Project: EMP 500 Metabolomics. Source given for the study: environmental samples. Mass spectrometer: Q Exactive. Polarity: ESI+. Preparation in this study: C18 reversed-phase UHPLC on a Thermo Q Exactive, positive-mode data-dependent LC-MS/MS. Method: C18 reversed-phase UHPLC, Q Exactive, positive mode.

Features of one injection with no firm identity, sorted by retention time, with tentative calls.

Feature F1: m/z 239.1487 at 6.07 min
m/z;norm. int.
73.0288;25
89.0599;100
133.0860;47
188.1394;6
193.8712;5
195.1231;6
Likely pentaethylene glycol, OCCOCCOCCOCCOCCO (C10H22O6, [M+H]+). Likely class: Organooxygen compounds. Confidence 0.87.
Peak formulas, by exact mass: 73.0288: C3H5O2+ | 89.0599: C4H9O2+ | 133.0860: C6H13O3+ | 195.1231: C8H19O5+ loss of C2H4O
Structure candidates for C10H22O6 [M+H]+, most likely first: 0.87 pentaethylene glycol, OCCOCCOCCOCCOCCO | 0.13 something else

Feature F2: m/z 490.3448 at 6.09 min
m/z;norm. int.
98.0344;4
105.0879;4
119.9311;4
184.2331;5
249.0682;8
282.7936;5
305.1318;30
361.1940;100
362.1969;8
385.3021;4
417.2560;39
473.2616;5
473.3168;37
Ion formula probably C29H49NO3P+. Likely class: Benzene and substituted derivatives. Confidence 0.78.
Peak formulas, by exact mass: 249.0682: C13H14O3P+ | 361.1940: C21H30O3P+ | 417.2560: C25H38O3P+ loss of C4H11N | 473.3168: C29H46O3P+ loss of NH3
Structure candidates for C29H45O3P [M+NH4]+, most likely first: 0.30 bis(2,4-ditert-butylphenyl) methyl phosphite, COP(Oc1ccc(C(C)(C)C)cc1C(C)(C)C)Oc1ccc(C(C)(C)C)cc1C(C)(C)C | 0.11 CC(C)(C)c1ccc(OP(C)(=O)Oc2ccc(C(C)(C)C)cc2C(C)(C)C)c(C(C)(C)C)c1 | 0.59 something else

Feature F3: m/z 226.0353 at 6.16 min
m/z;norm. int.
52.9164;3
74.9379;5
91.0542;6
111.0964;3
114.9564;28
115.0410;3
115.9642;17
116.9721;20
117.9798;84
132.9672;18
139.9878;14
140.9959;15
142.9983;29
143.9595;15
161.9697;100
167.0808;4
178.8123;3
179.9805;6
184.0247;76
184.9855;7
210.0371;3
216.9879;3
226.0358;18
Likely inorganic or metal-containing ion. A better scan would help confirm this. Confidence 0.78.

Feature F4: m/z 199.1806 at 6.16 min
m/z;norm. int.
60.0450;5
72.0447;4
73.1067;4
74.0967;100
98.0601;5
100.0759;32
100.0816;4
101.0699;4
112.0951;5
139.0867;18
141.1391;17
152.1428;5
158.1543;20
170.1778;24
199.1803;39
Likely formula C11H22N2O ([M+H]+, ion C11H23N2O+). Confidence 0.84.
Peak formulas, by exact mass: 60.0450: C2H6NO+ | 72.0447: C3H6NO+ | 74.0967: C4H12N+ | 98.0601: C5H8NO+ | 100.0759: C5H10NO+ loss of C6H13N | 141.1391: C8H17N2+ loss of C3H6O | 152.1428: C10H18N+ loss of CH5NO | 158.1543: C9H20NO+ loss of C2H3N | 199.1803: precursor
Structure candidates for C11H22N2O [M+H]+, most likely first: 0.36 3-cyclohexyl-1,1-diethylurea, CCN(CC)C(=O)NC1CCCCC1 | 0.64 something else

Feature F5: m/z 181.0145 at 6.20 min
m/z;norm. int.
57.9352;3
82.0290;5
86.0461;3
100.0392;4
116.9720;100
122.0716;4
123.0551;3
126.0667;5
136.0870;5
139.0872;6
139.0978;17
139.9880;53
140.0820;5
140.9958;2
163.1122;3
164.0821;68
Likely inorganic or metal-containing ion. A better scan would help confirm this. Confidence 0.78.

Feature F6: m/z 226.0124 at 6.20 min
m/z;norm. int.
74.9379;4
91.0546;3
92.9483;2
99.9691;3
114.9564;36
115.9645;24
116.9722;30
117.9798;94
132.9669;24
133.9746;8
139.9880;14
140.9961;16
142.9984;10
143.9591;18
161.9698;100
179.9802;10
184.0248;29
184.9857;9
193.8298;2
Likely inorganic or metal-containing ion. Confidence 0.80.

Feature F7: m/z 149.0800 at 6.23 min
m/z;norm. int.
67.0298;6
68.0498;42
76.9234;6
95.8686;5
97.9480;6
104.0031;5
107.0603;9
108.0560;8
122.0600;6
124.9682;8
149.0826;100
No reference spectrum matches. No formula scored well. Small ions: 68.0498 C4H6N+.

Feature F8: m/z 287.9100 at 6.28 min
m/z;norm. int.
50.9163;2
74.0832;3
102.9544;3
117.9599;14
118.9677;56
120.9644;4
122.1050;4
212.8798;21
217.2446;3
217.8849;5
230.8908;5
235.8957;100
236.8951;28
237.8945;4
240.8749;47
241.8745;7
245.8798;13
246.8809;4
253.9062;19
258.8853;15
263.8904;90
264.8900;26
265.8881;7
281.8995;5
Likely inorganic or metal-containing ion. Confidence 0.80.
